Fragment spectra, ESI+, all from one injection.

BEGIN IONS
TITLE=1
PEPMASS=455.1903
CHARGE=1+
67.0544 9 C5H7+
81.0700 16 C6H9+
83.0853 9 C6H11+
87.0443 13 C4H7O2+
89.0597 49 C4H9O2+
93.0700 15 C7H9+
95.0855 21 C7H11+
99.0441 9 C5H7O2+
105.0700 12 C8H9+
107.0854 12 C8H11+
109.1012 16 C8H13+
119.0856 14 C9H11+
121.1011 10 C9H13+
131.0859 14 C10H11+
133.0858 25
133.1011 39
134.0829 30
135.1166 10 C10H15+
147.1168 17 C11H15+
175.1118 20 C12H15O+
193.1228 18 C12H17O2+
199.1331 9 C11H19O3+
215.1043 19 C12H16NaO2+
275.1249 29 C14H20NaO4+ (loss of C6H12O6)
335.1459 41 C16H24NaO6+ (loss of C4H8O4)
395.1672 51 C18H28NaO8+ (loss of C2H4O2)
433.1891 8
455.1876 100 C20H32NaO10+ precursor
END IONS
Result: Likely formula C20H32O10 ([M+Na]+, ion C20H32NaO10+). Estimated probability 0.77. Retention time: 4.5 min.
Structure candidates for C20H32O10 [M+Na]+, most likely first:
- 5,6,7,8-tetraacetyloxydodecanoic acid, CCCCC(OC(C)=O)C(OC(C)=O)C(OC(C)=O)C(CCCC(=O)O)OC(C)=O 0.20
- something else 0.80

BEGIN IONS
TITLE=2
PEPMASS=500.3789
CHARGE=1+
57.0339 9 C3H5O+
59.0496 100 C3H7O+
115.0753 5 C6H11O2+
117.0910 40 C6H13O2+
175.1328 15 C9H19O3+
233.1746 4 C12H25O4+
END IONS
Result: [M+NH4]+ of C24H50O9, probably PPG (8), CC(O)COC(C)COC(C)COC(C)COC(C)COC(C)COC(C)COC(C)CO. Likely class: Organooxygen compounds. Estimated probability 0.72. Retention time: 4.6 min.
Structure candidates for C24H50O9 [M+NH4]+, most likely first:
- PPG (8), CC(O)COC(C)COC(C)COC(C)COC(C)COC(C)COC(C)COC(C)CO 0.72
- CC(O)COC(C)COC(C)COC(C)COCC(C)OCC(C)OCC(C)OCC(C)O 0.06
- something else 0.22

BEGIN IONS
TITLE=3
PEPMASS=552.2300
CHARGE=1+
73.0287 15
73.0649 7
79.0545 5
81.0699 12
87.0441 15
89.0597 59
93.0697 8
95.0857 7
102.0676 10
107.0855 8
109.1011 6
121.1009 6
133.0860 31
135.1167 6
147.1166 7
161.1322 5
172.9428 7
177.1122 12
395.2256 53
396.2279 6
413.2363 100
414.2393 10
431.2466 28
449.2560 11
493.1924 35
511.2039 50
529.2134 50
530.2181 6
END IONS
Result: By mass alone: 161.1322 C12H17+, 147.1166 C11H15+, 135.1167 C10H15+, 121.1009 C9H13+, 109.1011 C8H13+, 107.0855 C8H11+, 95.0857 C7H11+, 93.0697 C7H9+, 89.0597 C4H9O2+, 87.0441 C4H7O2+, 81.0699 C6H9+, 79.0545 C6H7+, 73.0649 C4H9O+, 73.0287 C3H5O2+. Formula: undetermined. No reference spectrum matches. Retention time: 4.6 min.

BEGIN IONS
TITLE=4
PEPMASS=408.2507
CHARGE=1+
81.0701 6 C6H9+
89.0597 5
93.0697 4 C7H9+
95.0853 5 C7H11+
97.1012 3 C7H13+
101.0598 9 C5H9O2+
107.0857 4 C8H11+
121.0284 10 C7H5O2+
125.0959 3 C8H13O+
145.1008 6 C11H13+
147.1169 4 C11H15+
197.1163 3 C11H17O3+
215.1279 29 C12H18NNaO+•
259.1527 12
289.1552 7 C19H22NaO+ (loss of C5H13NO2)
303.1797 9 C16H26NNaO3+•
307.2414 3 C23H31+ (loss of CH4NNaO3)
325.2518 12 C23H33O+ (loss of CH2NNaO2)
326.2550 6
335.2393 4
353.2474 9 C24H33O2+ (loss of H2NNaO)
354.2499 4
371.2592 7 C24H35O3+ (loss of NNa)
372.2604 5
389.2688 6
390.2718 5
391.2330 14
408.2511 100 C24H35NNaO3+ precursor
END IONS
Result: Likely formula C24H35NO3 ([M+Na]+, ion C24H35NNaO3+). Likely class: Steroids and steroid derivatives. Another ion of the same compound would help confirm this. Estimated probability 0.79. Retention time: 4.6 min.

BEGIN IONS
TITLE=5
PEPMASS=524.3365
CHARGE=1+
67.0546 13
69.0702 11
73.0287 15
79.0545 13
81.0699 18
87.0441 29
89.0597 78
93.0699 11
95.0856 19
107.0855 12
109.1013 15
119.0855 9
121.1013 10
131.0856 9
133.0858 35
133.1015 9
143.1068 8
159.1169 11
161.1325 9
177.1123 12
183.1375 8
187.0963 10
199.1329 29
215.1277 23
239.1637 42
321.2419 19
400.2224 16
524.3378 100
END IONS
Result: By mass alone: 161.1325 C12H17+, 159.1169 C12H15+, 143.1068 C8H15O2+, 131.0856 C10H11+, 121.1013 C9H13+, 119.0855 C9H11+, 109.1013 C8H13+, 107.0855 C8H11+, 95.0856 C7H11+, 93.0699 C7H9+, 89.0597 C4H9O2+, 87.0441 C4H7O2+, 81.0699 C6H9+, 79.0545 C6H7+, 73.0287 C3H5O2+, 69.0702 C5H9+, 67.0546 C5H7+. Formula: undetermined. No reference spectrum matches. Retention time: 4.6 min.

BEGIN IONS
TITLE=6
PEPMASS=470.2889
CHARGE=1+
55.0546 3 C4H7+
62.0604 2 C2H8NO+
67.0546 5 C5H7+
69.0700 3 C5H9+
73.0286 4 C3H5O2+
81.0699 8 C6H9+
84.0807 4 C5H10N+
87.0441 7 C4H7O2+
89.0597 18
93.0696 3 C7H9+
95.0856 6 C7H11+
102.0913 30 C5H12NO+
107.0853 4 C8H11+
109.1010 5 C8H13+
113.0594 3 C6H9O2+
121.1010 3 C9H13+
123.1167 6 C9H15+
128.0834 12
131.0859 3 C10H11+
133.0858 10
133.1011 2
135.1163 4 C10H15+
171.1376 3 C10H19O2+
179.1173 3
199.1324 4 C11H19O3+
427.2657 5
447.3435 3
470.2885 100 C26H41NNaO5+ precursor
END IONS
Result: Ion formula probably C26H41NNaO5+. Another ion of the same compound would help confirm this. Estimated probability 0.76. Retention time: 4.6 min.

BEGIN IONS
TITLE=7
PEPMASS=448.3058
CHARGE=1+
81.0701 24 C6H9+
89.0597 30
95.0855 18 C7H11+
107.0854 19 C8H11+
109.1013 12 C8H13+
119.0854 13 C9H11+
121.1009 13 C9H13+
128.0835 11
131.0853 12 C10H11+
133.1010 13
135.1169 14 C10H15+
145.1017 20 C11H13+
147.1169 27 C11H15+
151.1117 18 C10H15O+
159.1170 14 C12H15+
161.1324 32 C12H17+
199.1479 12 C15H19+
201.1639 12 C15H21+
215.1799 16 C16H23+
273.2206 24 C19H29O+ (loss of C7H13NO4)
293.2114 12 C18H29O3+ (loss of C8H13NO2)
309.2573 28 C23H33+ (loss of C3H9NO5)
327.2682 35 C23H35O+ (loss of C3H7NO4)
337.2523 22 C24H33O+ (loss of C2H9NO4)
355.2633 43 C24H35O2+ (loss of C2H7NO3)
373.2747 22 C24H37O3+ (loss of C2H5NO2)
430.3330 100
448.3032 65 C26H42NO5+ precursor
END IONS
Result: Ion formula probably C26H42NO5+. Estimated probability 0.68. Retention time: 4.6 min.

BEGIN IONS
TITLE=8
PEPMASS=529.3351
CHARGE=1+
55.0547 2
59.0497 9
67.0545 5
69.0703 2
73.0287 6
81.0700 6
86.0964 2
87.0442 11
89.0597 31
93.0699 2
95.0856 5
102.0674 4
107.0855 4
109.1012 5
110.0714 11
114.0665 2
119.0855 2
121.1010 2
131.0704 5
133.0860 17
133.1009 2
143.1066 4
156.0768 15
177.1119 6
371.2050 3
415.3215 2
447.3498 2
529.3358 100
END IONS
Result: By mass alone: 156.0768 C6H10N3O2+, 143.1066 C8H15O2+, 131.0704 C6H11O3+, 121.1010 C9H13+, 119.0855 C9H11+, 110.0714 C5H8N3+, 109.1012 C8H13+, 107.0855 C8H11+, 95.0856 C7H11+, 93.0699 C7H9+, 89.0597 C4H9O2+, 87.0442 C4H7O2+, 86.0964 C5H12N+, 81.0700 C6H9+, 73.0287 C3H5O2+, 69.0703 C5H9+, 67.0545 C5H7+, 59.0497 C3H7O+, 55.0547 C4H7+. Candidate ion formulas, none certain: C24H45N6O7+ 0.13. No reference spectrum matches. Retention time: 4.6 min.

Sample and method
Organism or sample type: Homo sapiens
Acquired on: Q Exactive
Study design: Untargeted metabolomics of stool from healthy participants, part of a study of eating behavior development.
Sample metadata: material: stool; method: C18 RP-UHPLC, Q Exactive, positive mode; extract: ethanol-water (9:1); clinical group: healthy
Title: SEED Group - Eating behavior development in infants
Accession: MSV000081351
